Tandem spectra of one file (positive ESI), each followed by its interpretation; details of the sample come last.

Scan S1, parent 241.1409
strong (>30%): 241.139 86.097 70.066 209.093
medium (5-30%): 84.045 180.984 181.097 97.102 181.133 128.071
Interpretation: By mass alone: 97.102 C7H13+. Formula: undetermined. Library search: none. Eluted at 178 s.

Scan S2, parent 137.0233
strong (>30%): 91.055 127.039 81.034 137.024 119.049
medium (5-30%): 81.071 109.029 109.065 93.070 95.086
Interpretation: The ion is C7H5O3+. Some main peaks are unassigned, so the spectrum may be mixed. Eluted at 151 s.

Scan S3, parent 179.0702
strong (>30%): 137.060 [C8H9O2+] 161.060 [C10H9O2+] 133.065 [C9H9O+] 119.050 [C8H7O+] 179.070 [precursor]
medium (5-30%): 107.050 [C7H7O+] 147.044 [C9H7O2+] 91.055 [C7H7+] 105.070 [C8H9+] 95.050 [C6H7O+]
Interpretation: The ion is C10H11O3+. A better scan would help confirm this. Confidence 0.98. Eluted at 184 s.
Chance of each structure for C10H10O3 [M+H]+: Methyl 4-hydroxycinnamate, COC(=O)C=Cc1ccc(O)cc1 0.30; Coniferyl aldehyde, COc1cc(C=CC=O)ccc1O 0.11; not listed 0.59

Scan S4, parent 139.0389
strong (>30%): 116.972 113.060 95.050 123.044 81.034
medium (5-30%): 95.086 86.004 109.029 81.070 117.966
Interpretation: Tentative composition C7H7O3+. Possibly formed in the source. Some main peaks are unassigned, so the spectrum may be mixed. Eluted at 204 s.

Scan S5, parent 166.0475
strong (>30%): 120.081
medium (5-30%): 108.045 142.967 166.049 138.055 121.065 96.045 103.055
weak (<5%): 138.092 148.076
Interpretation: Tentative composition C8H8NO3+. Some main peaks are unassigned, so the spectrum may be mixed. Eluted at 126 s.

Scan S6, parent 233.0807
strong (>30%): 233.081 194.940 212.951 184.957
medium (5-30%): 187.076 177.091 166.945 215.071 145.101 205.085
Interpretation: Tentative composition C13H13O4+. Eluted at 154 s.

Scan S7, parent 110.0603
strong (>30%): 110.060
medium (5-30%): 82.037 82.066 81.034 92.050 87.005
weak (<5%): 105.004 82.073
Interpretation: Likely formula C6H7NO ([M+H]+, ion C6H8NO+). Eluted at 174 s.

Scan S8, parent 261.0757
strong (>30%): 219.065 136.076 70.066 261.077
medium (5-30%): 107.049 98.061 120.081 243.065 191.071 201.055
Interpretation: Neutral losses: H2O to 243.065, C2H2O to 219.065. By mass alone: 107.049 C7H7O+, 98.061 C5H8NO+, 70.066 C4H8N+. Formula: undetermined. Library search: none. Eluted at 191 s.

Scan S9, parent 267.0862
strong (>30%): 177.055 [C10H9O3+] 249.075 [C13H13O5+] 219.065 [C12H11O4+] 231.066 [C13H11O4+] 207.066 [C11H11O4+] 203.070 [C12H11O3+] 98.985 267.086 [precursor] 175.075 [C11H11O2+]
medium (5-30%): 250.087
Interpretation: Likely formula C13H14O6 ([M+H]+, ion C13H15O6+). Confidence 0.86. Eluted at 204 s.

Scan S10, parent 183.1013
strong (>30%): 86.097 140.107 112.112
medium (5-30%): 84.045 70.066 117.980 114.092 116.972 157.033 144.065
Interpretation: By mass alone: 114.092 C6H12NO+. Formula: undetermined. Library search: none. Eluted at 179 s.

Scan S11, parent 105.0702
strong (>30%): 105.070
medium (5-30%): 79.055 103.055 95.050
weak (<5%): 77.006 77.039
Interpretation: The ion is C8H9+. Eluted at 146 s.

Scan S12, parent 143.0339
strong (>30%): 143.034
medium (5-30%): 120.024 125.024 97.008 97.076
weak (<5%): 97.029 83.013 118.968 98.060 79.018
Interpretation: The ion is C6H7O4+. Eluted at 143 s.

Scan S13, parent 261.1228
strong (>30%): 219.065 136.076 [C8H10NO+] 261.124 [precursor] 70.066 [C4H8N+]
medium (5-30%): 107.050 [C7H7O+] 98.060 [C5H8NO+] 191.071 [C11H11O3+] 155.081 [C7H11N2O2+] 120.081 [C8H10N+] 243.065
Interpretation: The ion is C14H17N2O3+. Likely class: Carboxylic acids and derivatives. Confidence 0.97. Eluted at 140 s.

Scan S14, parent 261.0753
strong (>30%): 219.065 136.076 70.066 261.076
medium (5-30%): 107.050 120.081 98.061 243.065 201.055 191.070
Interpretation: Neutral losses: H2O to 243.065, C2H2O to 219.065, C2H4O2 to 201.055. By mass alone: 107.050 C7H7O+, 98.061 C5H8NO+, 70.066 C4H8N+. Candidate ion formulas, none certain: C8H14N4O4P+ 0.27. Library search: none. Eluted at 136 s.

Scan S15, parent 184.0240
strong (>30%): 156.029 [C6H6NO4+] 184.024 [precursor]
medium (5-30%): 125.024 [C6H5O3+] 110.024 [C5H4NO2+] 128.034 [C5H6NO3+]
Interpretation: Likely formula C7H5NO5 ([M+H]+, ion C7H6NO5+). Confidence 0.73. Eluted at 195 s.
Chance of each structure for C7H5NO5 [M+H]+: Chelidamic acid, O=C(O)c1cc(=O)cc(C(=O)O)[nH]1 0.12; 6-formyloxy-4-oxo-1H-pyridine-2-carboxylic acid, O=COc1cc(=O)cc(C(=O)O)[nH]1 0.04; Enaminomycin A, NC1=C(C(=O)O)C(=O)C2OC2C1=O 0.04; not listed 0.80

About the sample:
Instrument: Q Exactive
Run type: blank
Study: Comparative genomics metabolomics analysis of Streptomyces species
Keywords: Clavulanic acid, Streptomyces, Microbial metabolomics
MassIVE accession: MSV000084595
